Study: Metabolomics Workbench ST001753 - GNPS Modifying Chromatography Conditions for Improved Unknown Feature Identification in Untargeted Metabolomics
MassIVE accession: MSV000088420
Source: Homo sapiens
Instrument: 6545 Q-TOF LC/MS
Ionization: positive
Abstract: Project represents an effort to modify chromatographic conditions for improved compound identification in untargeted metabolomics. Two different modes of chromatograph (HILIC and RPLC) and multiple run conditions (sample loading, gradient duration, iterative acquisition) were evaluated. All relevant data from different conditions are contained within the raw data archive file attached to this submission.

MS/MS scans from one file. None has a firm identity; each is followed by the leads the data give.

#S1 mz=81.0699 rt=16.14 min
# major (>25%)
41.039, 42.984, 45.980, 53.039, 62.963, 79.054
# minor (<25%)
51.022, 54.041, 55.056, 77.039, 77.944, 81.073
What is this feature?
The ion at 41.039 would be the monomer if this is a proton-bound dimer. Precursor loses C2H4 to 53.039. Fragments with one fitting formula: 79.054 C6H7+, 53.039 C4H5+, 51.022 C4H3+, 41.039 C3H5+. No formula scored well. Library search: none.

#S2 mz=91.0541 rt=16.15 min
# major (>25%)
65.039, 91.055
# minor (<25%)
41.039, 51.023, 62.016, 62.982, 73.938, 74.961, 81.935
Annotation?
Tentative composition C7H7+. The call may need more than this one scan.
Annotated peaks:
41.039 C3H5+
51.023 C4H3+
65.039 C5H5+
91.055 C7H7+ precursor

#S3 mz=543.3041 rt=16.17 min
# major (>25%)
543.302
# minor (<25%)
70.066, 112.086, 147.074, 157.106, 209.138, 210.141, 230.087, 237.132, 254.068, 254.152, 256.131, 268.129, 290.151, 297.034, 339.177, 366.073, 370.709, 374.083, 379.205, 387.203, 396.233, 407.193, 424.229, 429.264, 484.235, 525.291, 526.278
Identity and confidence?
Precursor loses NH3 to 526.278. Fragments with one fitting formula: 112.086 C5H10N3+. Candidate ion formulas, none certain: C29H40N6NaO3+ 0.09. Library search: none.

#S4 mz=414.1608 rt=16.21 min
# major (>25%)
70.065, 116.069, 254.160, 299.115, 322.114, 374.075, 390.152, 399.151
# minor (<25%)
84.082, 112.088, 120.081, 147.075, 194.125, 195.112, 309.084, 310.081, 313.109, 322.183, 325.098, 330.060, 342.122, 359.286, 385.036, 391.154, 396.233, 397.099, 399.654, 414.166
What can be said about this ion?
Fragments with one fitting formula: 120.081 C8H10N+, 70.065 C4H8N+. No formula scored well. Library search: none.

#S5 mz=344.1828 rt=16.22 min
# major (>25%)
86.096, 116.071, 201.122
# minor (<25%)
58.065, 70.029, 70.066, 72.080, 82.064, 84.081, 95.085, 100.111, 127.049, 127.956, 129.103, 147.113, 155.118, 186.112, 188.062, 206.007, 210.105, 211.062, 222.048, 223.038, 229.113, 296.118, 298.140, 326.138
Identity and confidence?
Tentatively Asp-Ile-Pro, CCC(C)C(NC(=O)C(N)CC(=O)O)C(=O)N1CCCC1C(=O)O or a related isomer (C15H25N3O6, [M+H]+). Likely class: Carboxylic acids and derivatives.
Chance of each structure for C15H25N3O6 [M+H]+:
Asp-Ile-Pro, CCC(C)C(NC(=O)C(N)CC(=O)O)C(=O)N1CCCC1C(=O)O (0.55)
Asp-Leu-Pro, CC(C)CC(NC(=O)C(N)CC(=O)O)C(=O)N1CCCC1C(=O)O (0.05)
something else (0.40)
Annotated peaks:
58.065 C3H8N+
72.080 C4H10N+
84.081 C5H10N+
86.096 C5H12N+
100.111 C6H14N+
116.071 C5H10NO2+
127.049 C5H7N2O2+
129.103 C6H13N2O+
201.122 C9H17N2O3+

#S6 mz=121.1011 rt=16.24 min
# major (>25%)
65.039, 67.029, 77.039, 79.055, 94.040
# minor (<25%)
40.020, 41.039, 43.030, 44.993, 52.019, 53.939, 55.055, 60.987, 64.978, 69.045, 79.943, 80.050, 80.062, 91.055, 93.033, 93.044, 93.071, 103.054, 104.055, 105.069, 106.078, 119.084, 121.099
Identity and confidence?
Composition C9H13+; not identified further.

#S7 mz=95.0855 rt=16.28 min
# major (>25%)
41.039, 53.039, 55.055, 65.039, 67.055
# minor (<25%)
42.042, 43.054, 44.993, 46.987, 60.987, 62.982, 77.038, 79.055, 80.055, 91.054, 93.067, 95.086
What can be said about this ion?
Tentative composition C7H11+. The call may need more than this one scan.
Annotated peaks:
41.039 C3H5+
43.054 C3H7+
53.039 C4H5+
55.055 C4H7+
65.039 C5H5+
95.086 C7H11+ precursor

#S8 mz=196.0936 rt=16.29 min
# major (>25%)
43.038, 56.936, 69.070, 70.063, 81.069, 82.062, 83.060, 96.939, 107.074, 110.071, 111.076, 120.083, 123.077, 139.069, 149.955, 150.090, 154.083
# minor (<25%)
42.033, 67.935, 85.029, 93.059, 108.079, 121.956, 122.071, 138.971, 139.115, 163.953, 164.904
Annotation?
Precursor loses C2H2O to 154.083. Fragments with one fitting formula: 122.071 C6H8N3+. No formula scored well. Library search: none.

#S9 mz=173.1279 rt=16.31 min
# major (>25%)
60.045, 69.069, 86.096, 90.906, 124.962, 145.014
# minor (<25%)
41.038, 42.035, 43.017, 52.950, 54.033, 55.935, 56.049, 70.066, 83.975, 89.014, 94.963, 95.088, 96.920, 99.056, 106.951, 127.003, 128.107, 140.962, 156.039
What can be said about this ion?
Tentative composition C8H17N2O2+. The call may need more than this one scan. Some main peaks are unassigned, so the spectrum may be mixed.

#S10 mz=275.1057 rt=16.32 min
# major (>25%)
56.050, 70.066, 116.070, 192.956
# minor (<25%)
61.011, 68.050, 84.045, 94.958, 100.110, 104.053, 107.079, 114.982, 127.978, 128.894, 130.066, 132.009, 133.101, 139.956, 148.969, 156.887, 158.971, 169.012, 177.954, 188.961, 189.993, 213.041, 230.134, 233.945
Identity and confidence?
Tentative composition C11H19N2O4S+. Likely class: Carboxylic acids and derivatives.
Annotated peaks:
56.050 C3H6N+
61.011 C2H5S+
68.050 C4H6N+
70.066 C4H8N+
84.045 C4H6NO+
104.053 C4H10NS+
116.070 C5H10NO2+
133.101 C10H13+

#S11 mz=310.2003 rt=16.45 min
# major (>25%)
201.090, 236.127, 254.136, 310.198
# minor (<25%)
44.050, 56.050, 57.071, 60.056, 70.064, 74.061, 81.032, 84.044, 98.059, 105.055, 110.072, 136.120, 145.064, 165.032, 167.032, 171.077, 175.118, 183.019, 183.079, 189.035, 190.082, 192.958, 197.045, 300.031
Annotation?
Composition C17H28NO4+; not identified further. Some main peaks are unassigned, so the spectrum may be mixed.

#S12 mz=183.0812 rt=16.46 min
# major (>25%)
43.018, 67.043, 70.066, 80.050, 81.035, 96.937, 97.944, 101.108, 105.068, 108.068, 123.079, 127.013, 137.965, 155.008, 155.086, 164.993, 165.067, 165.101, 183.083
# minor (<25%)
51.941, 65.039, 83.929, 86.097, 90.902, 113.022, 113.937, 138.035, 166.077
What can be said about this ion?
Precursor loses CO to 155.086. No formula scored well. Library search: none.

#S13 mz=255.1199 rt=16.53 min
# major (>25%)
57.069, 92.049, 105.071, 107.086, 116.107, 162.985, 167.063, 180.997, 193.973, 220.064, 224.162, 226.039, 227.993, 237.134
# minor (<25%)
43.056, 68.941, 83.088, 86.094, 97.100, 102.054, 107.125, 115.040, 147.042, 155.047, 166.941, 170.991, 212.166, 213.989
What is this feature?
Fragments with one fitting formula: 116.107 C6H14NO+, 92.049 C6H6N+. No formula scored well. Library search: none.

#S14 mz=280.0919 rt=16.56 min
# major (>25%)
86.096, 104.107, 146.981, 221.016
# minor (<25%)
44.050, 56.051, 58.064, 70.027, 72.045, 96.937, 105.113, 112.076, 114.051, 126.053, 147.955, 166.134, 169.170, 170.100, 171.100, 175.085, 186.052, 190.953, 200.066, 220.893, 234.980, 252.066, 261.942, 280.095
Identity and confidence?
Tentatively Glycero-3-phosphocholine, C[N+](C)(C)CCOP(=O)([O-])OCC(O)CO (C8H20NO6P, [M+Na]+). Likely class: Glycerophospholipids.
Chance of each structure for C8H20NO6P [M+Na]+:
Glycero-3-phosphocholine, C[N+](C)(C)CCOP(=O)([O-])OCC(O)CO (0.58)
beta-glycerylphosphocholine, C[N+](C)(C)CCOP(=O)([O-])OC(CO)CO (0.11)
something else (0.31)
Annotated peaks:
44.050 C2H6N+
58.064 C3H8N+
70.027 CH5NNaO+
72.045 C3H6NO+
86.096 C5H12N+
104.107 C5H14NO+
112.076 C6H10NO+
146.981 C2H5NaO4P+
171.100 C7H16NaO3+
186.052 C4H13NO5P+

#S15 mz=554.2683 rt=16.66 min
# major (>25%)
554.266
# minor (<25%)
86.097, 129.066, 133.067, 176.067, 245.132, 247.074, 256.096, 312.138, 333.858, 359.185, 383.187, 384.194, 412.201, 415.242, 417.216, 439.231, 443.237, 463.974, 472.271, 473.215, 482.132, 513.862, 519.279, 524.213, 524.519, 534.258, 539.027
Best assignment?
Fragments with one fitting formula: 129.066 C5H9N2O2+, 86.097 C5H12N+. No formula scored well. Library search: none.

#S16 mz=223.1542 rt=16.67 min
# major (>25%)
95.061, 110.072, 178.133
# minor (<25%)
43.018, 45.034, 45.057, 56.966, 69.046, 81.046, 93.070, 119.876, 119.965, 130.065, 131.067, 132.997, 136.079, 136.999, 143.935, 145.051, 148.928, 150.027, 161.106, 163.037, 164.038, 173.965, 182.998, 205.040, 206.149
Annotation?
Precursor loses CH3NO to 178.133. Fragments with one fitting formula: 95.061 C5H7N2+, 45.034 C2H5O+. No formula scored well. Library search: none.

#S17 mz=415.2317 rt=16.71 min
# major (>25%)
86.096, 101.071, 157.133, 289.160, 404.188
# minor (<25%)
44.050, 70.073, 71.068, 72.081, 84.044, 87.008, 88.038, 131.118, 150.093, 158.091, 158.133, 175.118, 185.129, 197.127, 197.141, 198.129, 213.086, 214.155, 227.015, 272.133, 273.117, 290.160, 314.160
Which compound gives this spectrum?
Fragments with one fitting formula: 157.133 C8H17N2O+, 131.118 C6H15N2O+, 101.071 C4H9N2O+, 87.008 C3H3O3+, 86.096 C5H12N+, 84.044 C4H6NO+, 72.081 C4H10N+. No formula scored well. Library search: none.

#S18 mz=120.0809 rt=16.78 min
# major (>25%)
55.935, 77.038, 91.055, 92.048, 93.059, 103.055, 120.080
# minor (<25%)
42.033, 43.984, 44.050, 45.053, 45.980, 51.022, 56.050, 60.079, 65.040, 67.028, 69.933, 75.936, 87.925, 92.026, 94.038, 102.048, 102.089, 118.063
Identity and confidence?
Composition C8H10N+; not identified further.

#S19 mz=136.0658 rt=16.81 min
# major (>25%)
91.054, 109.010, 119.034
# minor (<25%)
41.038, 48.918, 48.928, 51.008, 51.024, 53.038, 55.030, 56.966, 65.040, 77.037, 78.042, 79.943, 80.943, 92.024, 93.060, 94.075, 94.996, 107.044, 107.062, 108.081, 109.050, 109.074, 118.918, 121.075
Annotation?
No formula scored well. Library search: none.
